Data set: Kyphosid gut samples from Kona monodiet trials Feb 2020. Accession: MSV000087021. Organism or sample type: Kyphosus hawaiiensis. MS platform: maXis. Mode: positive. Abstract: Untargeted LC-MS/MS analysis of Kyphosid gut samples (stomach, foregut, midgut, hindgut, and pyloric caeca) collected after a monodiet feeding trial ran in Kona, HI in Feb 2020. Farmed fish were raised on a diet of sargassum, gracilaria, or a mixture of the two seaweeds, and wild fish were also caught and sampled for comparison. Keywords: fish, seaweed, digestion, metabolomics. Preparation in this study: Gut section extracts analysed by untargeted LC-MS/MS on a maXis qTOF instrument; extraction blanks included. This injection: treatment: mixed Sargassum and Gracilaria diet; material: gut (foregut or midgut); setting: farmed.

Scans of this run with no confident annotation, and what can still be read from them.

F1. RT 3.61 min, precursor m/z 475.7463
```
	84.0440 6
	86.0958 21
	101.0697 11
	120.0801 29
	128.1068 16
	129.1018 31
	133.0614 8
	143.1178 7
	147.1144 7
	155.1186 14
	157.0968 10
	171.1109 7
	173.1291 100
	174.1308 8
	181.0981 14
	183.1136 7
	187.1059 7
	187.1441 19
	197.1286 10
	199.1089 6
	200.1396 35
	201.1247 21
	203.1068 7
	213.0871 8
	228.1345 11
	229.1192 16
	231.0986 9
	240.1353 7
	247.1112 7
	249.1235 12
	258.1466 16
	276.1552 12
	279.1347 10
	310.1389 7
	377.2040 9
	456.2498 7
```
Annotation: Fragments with one fitting formula: 155.1186 C8H15N2O+, 143.1178 C7H15N2O+, 120.0801 C8H10N+, 86.0958 C5H12N+, 84.0440 C4H6NO+.

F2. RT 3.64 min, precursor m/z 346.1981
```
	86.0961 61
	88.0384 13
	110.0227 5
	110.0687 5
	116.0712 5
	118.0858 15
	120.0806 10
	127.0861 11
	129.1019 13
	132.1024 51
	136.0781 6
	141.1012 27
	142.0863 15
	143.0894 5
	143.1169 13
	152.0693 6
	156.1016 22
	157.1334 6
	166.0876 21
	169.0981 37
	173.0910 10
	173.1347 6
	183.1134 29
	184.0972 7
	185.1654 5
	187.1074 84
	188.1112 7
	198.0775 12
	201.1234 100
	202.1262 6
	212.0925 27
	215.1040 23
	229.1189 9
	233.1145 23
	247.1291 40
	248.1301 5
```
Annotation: Likely formula C15H27N3O6 ([M+H]+, ion C15H28N3O6+).
Peak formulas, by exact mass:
86.0961 C5H12N+
88.0384 C3H6NO2+
110.0227 C5H4NO2+
116.0712 C5H10NO2+
118.0858 C5H12NO2+
120.0806 C8H10N+
127.0861 C6H11N2O+
129.1019 C6H13N2O+
132.1024 C6H14NO2+
141.1012 C7H13N2O+
142.0863 C7H12NO2+
143.1169 C7H15N2O+
156.1016 C8H14NO2+
157.1334 C8H17N2O+
173.0910 C7H13N2O3+
183.1134 C9H15N2O2+
184.0972 C9H14NO3+
185.1654 C10H21N2O+
187.1074 C8H15N2O3+
201.1234 C9H17N2O3+
212.0925 C10H14NO4+
215.1040 C12H13N3O+•
229.1189 C10H17N2O4+
233.1145 C12H15N3O2+•
247.1291 C10H19N2O5+
Ranked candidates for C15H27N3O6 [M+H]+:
Val-Asp-Leu, CC(C)CC(NC(=O)C(CC(=O)O)NC(=O)C(N)C(C)C)C(=O)O: 11%
not listed: 89%

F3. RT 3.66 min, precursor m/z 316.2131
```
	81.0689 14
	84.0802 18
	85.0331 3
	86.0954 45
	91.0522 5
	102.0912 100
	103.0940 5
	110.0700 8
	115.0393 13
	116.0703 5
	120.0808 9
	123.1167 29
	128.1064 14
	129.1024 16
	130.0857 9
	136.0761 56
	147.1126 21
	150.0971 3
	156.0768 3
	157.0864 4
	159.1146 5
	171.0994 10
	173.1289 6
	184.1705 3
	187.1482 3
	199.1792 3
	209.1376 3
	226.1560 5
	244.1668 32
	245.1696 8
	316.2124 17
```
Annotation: Likely formula C16H29NO5 ([M+H]+, ion C16H30NO5+). A better scan would help confirm this.
Peak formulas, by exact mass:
81.0689 C6H9+
84.0802 C5H10N+
86.0954 C5H12N+
102.0912 C5H12NO+
115.0393 C5H7O3+
116.0703 C5H10NO2+
120.0808 C8H10N+
123.1167 C9H15+
128.1064 C7H14NO+
130.0857 C6H12NO2+
136.0761 C8H10NO+
316.2124 C16H30NO5+ (precursor)
Ranked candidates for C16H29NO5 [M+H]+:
COC(=O)CCC(=O)OCCN1C(C)(C)CC(O)CC1(C)C: 9%
CC1(C)CC(OC(=O)CCCC(=O)O)CC(C)(C)N1CCO (in silico): 3%
not listed: 88%

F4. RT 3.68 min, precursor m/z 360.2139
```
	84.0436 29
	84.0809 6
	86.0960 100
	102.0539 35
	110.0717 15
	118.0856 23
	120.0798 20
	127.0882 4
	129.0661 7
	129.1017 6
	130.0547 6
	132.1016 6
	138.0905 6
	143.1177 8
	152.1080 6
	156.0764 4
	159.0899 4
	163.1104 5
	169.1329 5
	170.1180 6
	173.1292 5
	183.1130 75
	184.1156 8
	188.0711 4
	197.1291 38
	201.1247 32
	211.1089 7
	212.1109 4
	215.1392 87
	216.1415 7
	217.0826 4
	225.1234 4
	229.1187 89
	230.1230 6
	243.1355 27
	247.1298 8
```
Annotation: Likely formula C16H29N3O6 ([M+H]+, ion C16H30N3O6+).
Peak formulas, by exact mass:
84.0436 C4H6NO+
84.0809 C5H10N+
86.0960 C5H12N+
102.0539 C4H8NO2+
110.0717 C5H8N3+
118.0856 C5H12NO2+
120.0798 C8H10N+
129.0661 C5H9N2O2+
129.1017 C6H13N2O+
132.1016 C6H14NO2+
138.0905 C8H12NO+
143.1177 C7H15N2O+
156.0764 C6H10N3O2+
169.1329 C9H17N2O+
170.1180 C9H16NO2+
173.1292 C8H17N2O2+
183.1130 C9H15N2O2+
188.0711 C11H10NO2+
197.1291 C10H17N2O2+
215.1392 C10H19N2O3+
217.0826 C8H13N2O5+
225.1234 C11H17N2O3+
229.1187 C10H17N2O4+
243.1355 C14H17N3O+•
247.1298 C10H19N2O5+

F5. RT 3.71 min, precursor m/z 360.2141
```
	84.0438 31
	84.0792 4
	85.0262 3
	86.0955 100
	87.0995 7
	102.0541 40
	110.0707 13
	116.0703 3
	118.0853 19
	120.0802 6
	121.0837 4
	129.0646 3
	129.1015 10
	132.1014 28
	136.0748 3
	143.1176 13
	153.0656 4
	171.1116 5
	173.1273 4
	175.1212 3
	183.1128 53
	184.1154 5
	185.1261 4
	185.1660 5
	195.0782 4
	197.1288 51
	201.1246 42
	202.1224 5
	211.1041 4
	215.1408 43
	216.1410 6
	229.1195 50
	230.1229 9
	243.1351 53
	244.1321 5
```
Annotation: Tentatively Ile-Glu-Val, CCC(C)C(N)C(=O)NC(CCC(=O)O)C(=O)NC(C(=O)O)C(C)C or a related isomer (C16H29N3O6, [M+H]+).
Peak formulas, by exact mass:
84.0438 C4H6NO+
86.0955 C5H12N+
102.0541 C4H8NO2+
110.0707 C5H8N3+
118.0853 C5H12NO2+
120.0802 C8H10N+
129.1015 C6H13N2O+
132.1014 C6H14NO2+
143.1176 C7H15N2O+
183.1128 C9H15N2O2+
197.1288 C10H17N2O2+
202.1224 C13H16NO+
215.1408 C13H17N3+•
243.1351 C14H17N3O+•
244.1321 C15H18NO2+
Ranked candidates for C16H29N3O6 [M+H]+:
Ile-Glu-Val, CCC(C)C(N)C(=O)NC(CCC(=O)O)C(=O)NC(C(=O)O)C(C)C: 43%
Leu-Glu-Val, CC(C)CC(N)C(=O)NC(CCC(=O)O)C(=O)NC(C(=O)O)C(C)C: 9%
not listed: 48%

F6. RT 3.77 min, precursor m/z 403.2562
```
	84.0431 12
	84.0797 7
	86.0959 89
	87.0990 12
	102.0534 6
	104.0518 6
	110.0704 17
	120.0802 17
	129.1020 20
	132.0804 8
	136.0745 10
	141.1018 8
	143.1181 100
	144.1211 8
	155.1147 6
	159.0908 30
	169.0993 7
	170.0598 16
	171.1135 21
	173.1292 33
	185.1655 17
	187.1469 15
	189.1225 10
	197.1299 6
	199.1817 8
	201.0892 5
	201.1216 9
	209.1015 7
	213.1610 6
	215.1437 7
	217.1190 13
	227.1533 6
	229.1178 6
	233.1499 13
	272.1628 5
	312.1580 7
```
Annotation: Likely formula C18H34N4O6 ([M+H]+, ion C18H35N4O6+).
Peak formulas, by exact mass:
84.0797 C5H10N+
86.0959 C5H12N+
110.0704 C5H8N3+
120.0802 C8H10N+
129.1020 C6H13N2O+
132.0804 C9H10N+
136.0745 C6H8N4+•
141.1018 C7H13N2O+
143.1181 C7H15N2O+
159.0908 C10H11N2+
170.0598 C11H8NO+
171.1135 C8H15N2O2+
173.1292 C8H17N2O2+
185.1655 C10H21N2O+
189.1225 C8H17N2O3+
209.1015 C8H17O6+
215.1437 C15H19O+
217.1190 C9H17N2O4+
227.1533 C15H19N2+
229.1178 C10H17N2O4+
233.1499 C10H21N2O4+

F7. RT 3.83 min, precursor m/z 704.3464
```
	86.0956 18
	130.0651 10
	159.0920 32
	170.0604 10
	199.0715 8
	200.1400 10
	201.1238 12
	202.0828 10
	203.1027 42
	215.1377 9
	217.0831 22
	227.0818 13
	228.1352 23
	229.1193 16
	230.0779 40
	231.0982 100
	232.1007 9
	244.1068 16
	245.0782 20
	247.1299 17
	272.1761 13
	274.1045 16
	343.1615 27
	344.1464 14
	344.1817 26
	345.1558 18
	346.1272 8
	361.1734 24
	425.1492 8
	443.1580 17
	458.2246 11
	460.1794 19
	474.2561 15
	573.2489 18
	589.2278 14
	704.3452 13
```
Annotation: Fragments with one fitting formula: 159.0920 C10H11N2+, 130.0651 C9H8N+, 86.0956 C5H12N+.

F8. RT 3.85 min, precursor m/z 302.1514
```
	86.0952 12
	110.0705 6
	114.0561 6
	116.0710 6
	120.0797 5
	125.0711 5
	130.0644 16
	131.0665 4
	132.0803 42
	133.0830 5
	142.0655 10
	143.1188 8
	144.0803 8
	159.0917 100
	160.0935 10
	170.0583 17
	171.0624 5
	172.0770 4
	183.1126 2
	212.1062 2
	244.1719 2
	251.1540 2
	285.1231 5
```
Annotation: [M+H]+ of C16H19N3O3; probably trp-pro, NC(Cc1c[nH]c2ccccc12)C(=O)N1CCCC1C(=O)O or a near isomer.
Peak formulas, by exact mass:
110.0705 C5H8N3+
116.0710 C5H10NO2+
120.0797 C8H10N+
125.0711 C6H9N2O+
130.0644 C9H8N+
132.0803 C9H10N+
142.0655 C10H8N+
143.1188 C7H15N2O+
144.0803 C10H10N+
159.0917 C10H11N2+
285.1231 C16H17N2O3+
Ranked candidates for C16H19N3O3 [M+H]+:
trp-pro, NC(Cc1c[nH]c2ccccc12)C(=O)N1CCCC1C(=O)O: 83%
not listed: 17%

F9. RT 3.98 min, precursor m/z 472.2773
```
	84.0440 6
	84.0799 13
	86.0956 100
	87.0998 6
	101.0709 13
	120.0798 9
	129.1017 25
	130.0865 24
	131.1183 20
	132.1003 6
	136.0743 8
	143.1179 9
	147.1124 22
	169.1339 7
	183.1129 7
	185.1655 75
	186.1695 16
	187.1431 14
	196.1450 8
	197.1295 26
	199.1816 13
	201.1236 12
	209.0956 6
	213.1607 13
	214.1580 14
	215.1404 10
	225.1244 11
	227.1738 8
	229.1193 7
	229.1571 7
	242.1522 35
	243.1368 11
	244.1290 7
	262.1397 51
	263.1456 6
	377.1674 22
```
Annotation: Fragments with one fitting formula: 169.1339 C9H17N2O+, 147.1124 C6H15N2O2+, 143.1179 C7H15N2O+, 131.1183 C6H15N2O+, 130.0865 C6H12NO2+, 101.0709 C4H9N2O+, 86.0956 C5H12N+, 84.0799 C5H10N+, 84.0440 C4H6NO+.

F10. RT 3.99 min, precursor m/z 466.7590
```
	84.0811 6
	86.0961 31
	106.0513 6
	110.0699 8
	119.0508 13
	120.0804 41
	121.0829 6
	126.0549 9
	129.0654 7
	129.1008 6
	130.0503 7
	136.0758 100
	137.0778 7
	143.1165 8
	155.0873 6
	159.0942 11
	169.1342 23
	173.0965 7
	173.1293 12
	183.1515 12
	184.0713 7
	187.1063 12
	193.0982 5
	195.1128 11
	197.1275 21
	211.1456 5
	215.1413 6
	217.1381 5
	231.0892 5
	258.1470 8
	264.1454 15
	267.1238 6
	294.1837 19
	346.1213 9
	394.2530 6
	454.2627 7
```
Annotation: Fragments with one fitting formula: 169.1342 C9H17N2O+, 136.0758 C8H10NO+, 130.0503 C5H8NO3+, 129.0654 C5H9N2O2+, 126.0549 C6H8NO2+, 120.0804 C8H10N+, 86.0961 C5H12N+, 84.0811 C5H10N+.

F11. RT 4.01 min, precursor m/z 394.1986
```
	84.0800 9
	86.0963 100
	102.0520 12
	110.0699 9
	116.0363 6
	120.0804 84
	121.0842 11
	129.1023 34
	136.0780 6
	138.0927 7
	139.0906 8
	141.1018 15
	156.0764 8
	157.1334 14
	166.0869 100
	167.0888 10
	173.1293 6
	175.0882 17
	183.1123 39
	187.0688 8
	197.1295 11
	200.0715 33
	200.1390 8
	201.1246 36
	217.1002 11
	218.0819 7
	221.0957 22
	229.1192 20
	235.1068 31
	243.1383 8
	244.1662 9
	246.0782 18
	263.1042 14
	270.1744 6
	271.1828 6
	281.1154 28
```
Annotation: Likely formula C19H27N3O6 ([M+H]+, ion C19H28N3O6+).
Peak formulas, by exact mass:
84.0800 C5H10N+
86.0963 C5H12N+
120.0804 C8H10N+
129.1023 C6H13N2O+
141.1018 C7H13N2O+
156.0764 C6H10N3O2+
157.1334 C8H17N2O+
166.0869 C9H12NO2+
173.1293 C8H17N2O2+
183.1123 C9H15N2O2+
200.0715 C12H10NO2+
200.1390 C9H18N3O2+
217.1002 C17H13+
218.0819 C12H12NO3+
221.0957 C16H13O+
229.1192 C10H17N2O4+
235.1068 C12H15N2O3+
243.1383 C16H19O2+
244.1662 C11H22N3O3+
246.0782 C16H10N2O+•
263.1042 C16H13N3O+•
281.1154 C16H15N3O2+•
Ranked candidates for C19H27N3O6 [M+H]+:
Leu-Asp-Phe, CC(C)CC(N)C(=O)NC(CC(=O)O)C(=O)NC(Cc1ccccc1)C(=O)O: 30%
Ile-Asp-Phe, CCC(C)C(N)C(=O)NC(CC(=O)O)C(=O)NC(Cc1ccccc1)C(=O)O: 4%
not listed: 66%

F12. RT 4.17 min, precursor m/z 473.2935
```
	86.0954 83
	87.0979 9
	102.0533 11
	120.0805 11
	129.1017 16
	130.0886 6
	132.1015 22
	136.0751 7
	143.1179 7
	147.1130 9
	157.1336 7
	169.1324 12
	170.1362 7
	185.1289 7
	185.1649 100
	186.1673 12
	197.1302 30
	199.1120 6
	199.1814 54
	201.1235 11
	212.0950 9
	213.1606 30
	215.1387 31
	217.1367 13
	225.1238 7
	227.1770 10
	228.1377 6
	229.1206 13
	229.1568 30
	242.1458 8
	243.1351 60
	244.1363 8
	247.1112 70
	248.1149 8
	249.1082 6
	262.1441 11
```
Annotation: Fragments with one fitting formula: 157.1336 C8H17N2O+, 147.1130 C6H15N2O2+, 143.1179 C7H15N2O+, 120.0805 C8H10N+.

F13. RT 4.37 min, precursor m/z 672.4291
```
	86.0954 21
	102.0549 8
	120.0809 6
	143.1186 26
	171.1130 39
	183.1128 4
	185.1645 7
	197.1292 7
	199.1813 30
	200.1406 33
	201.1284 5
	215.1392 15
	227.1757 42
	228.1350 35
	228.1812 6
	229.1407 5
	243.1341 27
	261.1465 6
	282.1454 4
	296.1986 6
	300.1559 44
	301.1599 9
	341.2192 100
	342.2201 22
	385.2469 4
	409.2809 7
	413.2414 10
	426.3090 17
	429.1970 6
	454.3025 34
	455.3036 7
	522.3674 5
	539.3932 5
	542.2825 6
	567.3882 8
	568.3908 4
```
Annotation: Fragments with one fitting formula: 143.1186 C7H15N2O+, 120.0809 C8H10N+, 102.0549 C4H8NO2+.

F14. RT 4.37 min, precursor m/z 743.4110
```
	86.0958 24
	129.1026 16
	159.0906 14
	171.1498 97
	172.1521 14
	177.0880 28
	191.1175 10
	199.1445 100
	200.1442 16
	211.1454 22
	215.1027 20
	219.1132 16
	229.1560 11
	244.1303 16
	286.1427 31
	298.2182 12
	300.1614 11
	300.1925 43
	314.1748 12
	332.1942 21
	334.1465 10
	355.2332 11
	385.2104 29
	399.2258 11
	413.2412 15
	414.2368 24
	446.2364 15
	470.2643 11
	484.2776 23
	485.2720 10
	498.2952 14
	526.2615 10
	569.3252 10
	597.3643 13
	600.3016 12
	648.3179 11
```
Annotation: Fragments with one fitting formula: 171.1498 C9H19N2O+, 129.1026 C6H13N2O+, 86.0958 C5H12N+.

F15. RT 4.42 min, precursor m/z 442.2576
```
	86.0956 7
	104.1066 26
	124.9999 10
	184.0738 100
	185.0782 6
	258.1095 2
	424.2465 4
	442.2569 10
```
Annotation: A weak lead: LPC 11:0;O, C19H40NO8P, [M+H]+.
Peak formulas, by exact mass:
86.0956 C5H12N+
104.1066 C5H14NO+
124.9999 C2H6O4P+
184.0738 C5H15NO4P+
442.2569 C19H41NO8P+ (precursor)

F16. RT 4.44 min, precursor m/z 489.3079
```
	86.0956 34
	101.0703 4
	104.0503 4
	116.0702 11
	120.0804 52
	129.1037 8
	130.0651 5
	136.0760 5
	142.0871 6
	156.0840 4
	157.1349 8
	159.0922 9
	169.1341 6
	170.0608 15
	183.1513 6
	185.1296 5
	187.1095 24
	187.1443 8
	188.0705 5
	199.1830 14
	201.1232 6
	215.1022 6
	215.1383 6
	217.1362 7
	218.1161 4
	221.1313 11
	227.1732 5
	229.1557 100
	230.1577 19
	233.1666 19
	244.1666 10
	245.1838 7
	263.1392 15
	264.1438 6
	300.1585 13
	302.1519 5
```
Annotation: Likely formula C26H40N4O5 ([M+H]+, ion C26H41N4O5+).
Peak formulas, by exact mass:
86.0956 C5H12N+
104.0503 C7H6N+
116.0702 C5H10NO2+
120.0804 C8H10N+
130.0651 C9H8N+
136.0760 C8H10NO+
142.0871 C7H12NO2+
159.0922 C10H11N2+
169.1341 C9H17N2O+
170.0608 C11H8NO+
187.1095 C11H13N3+•
187.1443 C9H19N2O2+
188.0705 C11H10NO2+
201.1232 C9H17N2O3+
215.1022 C9H15N2O4+
215.1383 C10H19N2O3+
221.1313 C17H17+
229.1557 C11H21N2O3+
263.1392 C14H19N2O3+
300.1585 C18H22NO3+
